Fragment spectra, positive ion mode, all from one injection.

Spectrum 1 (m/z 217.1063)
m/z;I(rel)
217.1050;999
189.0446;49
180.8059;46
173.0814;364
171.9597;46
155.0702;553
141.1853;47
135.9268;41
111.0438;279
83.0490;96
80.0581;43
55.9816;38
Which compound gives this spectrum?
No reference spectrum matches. Formula: undetermined. By mass alone: 155.0702 C8H11O3+, 111.0438 C6H7O2+, 83.0490 C5H7O+. It comes off at 12.7 min.

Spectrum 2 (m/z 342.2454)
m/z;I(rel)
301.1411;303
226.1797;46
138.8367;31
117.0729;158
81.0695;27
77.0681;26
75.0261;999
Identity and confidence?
Best ion formula, uncertain: C19H36NO2S+. Another ion of the same compound would help confirm this. (p = 0.58). It comes off at 12.7 min.
Fragment ions: 226.1797: C13H24NO2+; 117.0729: C6H13S+; 75.0261: C3H7S+

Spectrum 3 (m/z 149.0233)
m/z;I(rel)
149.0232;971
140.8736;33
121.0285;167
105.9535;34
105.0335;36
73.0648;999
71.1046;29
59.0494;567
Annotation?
Best ion formula, uncertain: C8H5O3+. This scan alone may not settle the call. Much of the strong signal is not assigned to this ion. It comes off at 12.4 min.

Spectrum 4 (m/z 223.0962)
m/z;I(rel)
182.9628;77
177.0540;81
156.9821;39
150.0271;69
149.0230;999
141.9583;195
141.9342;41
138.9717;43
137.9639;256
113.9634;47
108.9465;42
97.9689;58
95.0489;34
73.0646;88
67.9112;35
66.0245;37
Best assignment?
Tentatively Diethyl phthalate, CCOC(=O)c1ccccc1C(=O)OCC (C12H14O4, [M+H]+). (p = 0.62). It comes off at 12.4 min.
Chance of each structure for C12H14O4 [M+H]+: Diethyl phthalate, CCOC(=O)c1ccccc1C(=O)OCC, p=0.62; none of these, p=0.38
Fragment ions: 177.0540: C10H9O3+; 149.0230: C8H5O3+; 73.0646: C4H9O+

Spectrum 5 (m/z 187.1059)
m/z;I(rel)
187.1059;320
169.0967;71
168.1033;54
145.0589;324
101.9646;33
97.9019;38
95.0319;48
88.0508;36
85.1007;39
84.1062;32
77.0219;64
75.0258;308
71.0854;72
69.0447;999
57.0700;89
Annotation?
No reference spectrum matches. Formula: undetermined. Neutral losses: C3H6 to 145.0589. By mass alone: 169.0967 C8H13N2O2+, 71.0854 C5H11+, 69.0447 C3H5N2+, 57.0700 C4H9+. It comes off at 12.6 min.

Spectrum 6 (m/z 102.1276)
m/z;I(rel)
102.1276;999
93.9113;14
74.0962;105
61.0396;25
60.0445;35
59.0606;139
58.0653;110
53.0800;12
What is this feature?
Ion formula C6H16N+; adduct and structure open. (p = 0.97). It comes off at 12.5 min.
Fragment ions: 102.1276: C6H16N+ precursor; 74.0962: C4H12N+; 58.0653: C3H8N+

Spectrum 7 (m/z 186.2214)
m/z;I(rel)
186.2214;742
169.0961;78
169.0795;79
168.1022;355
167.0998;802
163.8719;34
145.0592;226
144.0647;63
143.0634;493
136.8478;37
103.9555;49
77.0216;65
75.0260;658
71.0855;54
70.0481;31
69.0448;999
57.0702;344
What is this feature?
Best ion formula, uncertain: C12H28N+. This scan alone may not settle the call. Much of the strong signal is not assigned to this ion. It comes off at 12.7 min.

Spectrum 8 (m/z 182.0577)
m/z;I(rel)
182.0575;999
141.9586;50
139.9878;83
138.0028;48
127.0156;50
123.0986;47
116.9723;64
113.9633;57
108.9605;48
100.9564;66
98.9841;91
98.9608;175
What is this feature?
Likely inorganic or metal-containing ion. (p = 0.80). It comes off at 12.7 min.

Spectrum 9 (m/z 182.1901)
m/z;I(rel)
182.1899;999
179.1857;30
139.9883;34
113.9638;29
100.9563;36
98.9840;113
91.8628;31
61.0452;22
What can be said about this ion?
Best ion formula, uncertain: C12H24N+. It comes off at 12.6 min.

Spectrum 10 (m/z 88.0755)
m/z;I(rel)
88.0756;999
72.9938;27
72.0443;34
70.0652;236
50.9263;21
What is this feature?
C4H10NO+; most likely C4H9NO as [M+H]+. No structure assigned. This scan alone may not settle the call. (p = 0.90). It comes off at 12.5 min.
Chance of each structure for C4H9NO [M+H]+: 2-(1-Aziridinyl)ethanol, OCCN1CC1, p=0.26; 3-aminobut-3-en-2-ol, C=C(N)C(C)O, p=0.05; 2-(methylamino)prop-2-en-1-ol, C=C(CO)NC, p=0.04; none of these, p=0.65
Fragment ions: 88.0756: C4H10NO+ precursor; 72.0443: C3H6NO+; 70.0652: C4H8N+

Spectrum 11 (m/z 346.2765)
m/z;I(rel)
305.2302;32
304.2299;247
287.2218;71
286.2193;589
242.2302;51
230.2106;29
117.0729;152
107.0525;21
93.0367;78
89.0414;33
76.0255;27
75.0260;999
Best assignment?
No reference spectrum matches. Formula candidates: C19H40NO2S+ (79% of fragment height). Neutral losses: C3H6 to 304.2299. It comes off at 12.7 min.

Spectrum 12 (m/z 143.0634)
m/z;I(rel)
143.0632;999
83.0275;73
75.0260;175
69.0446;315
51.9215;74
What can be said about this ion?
C6H11N2S+; most likely C6H10N2S as [M+H]+. No structure assigned. (p = 0.90). It comes off at 12.7 min.
Chance of each structure for C6H10N2S [M+H]+: 3-imidazol-1-ylpropane-1-thiol, SCCCn1ccnc1, p=0.48; 1-imidazol-1-ylpropane-2-thiol, CC(S)Cn1ccnc1, p=0.03; none of these, p=0.49
Fragment ions: 143.0632: C6H11N2S+ precursor; 75.0260: C3H7S+; 69.0446: C3H5N2+

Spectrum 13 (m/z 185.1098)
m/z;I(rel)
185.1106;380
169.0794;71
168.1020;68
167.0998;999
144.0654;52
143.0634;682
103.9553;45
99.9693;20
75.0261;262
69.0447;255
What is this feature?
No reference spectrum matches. Formula: undetermined. Neutral losses: H2O to 167.0998, C3H6 to 143.0634. By mass alone: 69.0447 C3H5N2+. It comes off at 12.6 min.

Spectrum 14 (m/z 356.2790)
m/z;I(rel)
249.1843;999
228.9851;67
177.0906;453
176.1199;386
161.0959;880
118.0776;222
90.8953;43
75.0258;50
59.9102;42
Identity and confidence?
Best ion formula, uncertain: C20H38NO4+. (p = 0.78). It comes off at 12.6 min.
Fragment ions: 177.0906: C11H13O2+; 176.1199: C12H16O+•; 161.0959: C11H13O+; 118.0776: C9H10+•

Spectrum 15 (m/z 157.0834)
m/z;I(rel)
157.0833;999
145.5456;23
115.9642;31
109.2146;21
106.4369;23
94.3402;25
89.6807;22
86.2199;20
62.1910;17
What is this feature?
Best ion formula, uncertain: C6H14NaO3+. Another ion of the same compound would help confirm this. It comes off at 12.6 min.

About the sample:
Listed for the study as a whole: Aspergillaceae sp., Meruliaceae sp.
Mass spectrometer: Q Exactive Plus
Preparation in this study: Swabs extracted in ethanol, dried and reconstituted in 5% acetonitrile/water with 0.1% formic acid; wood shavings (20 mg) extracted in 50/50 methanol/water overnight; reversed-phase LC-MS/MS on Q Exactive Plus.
Extract: ethanol swab extract
Material: surface swab of wetted wood coupon (microbial growth)
Method: reverse phase LC-MS/MS, Q Exactive Plus
Title: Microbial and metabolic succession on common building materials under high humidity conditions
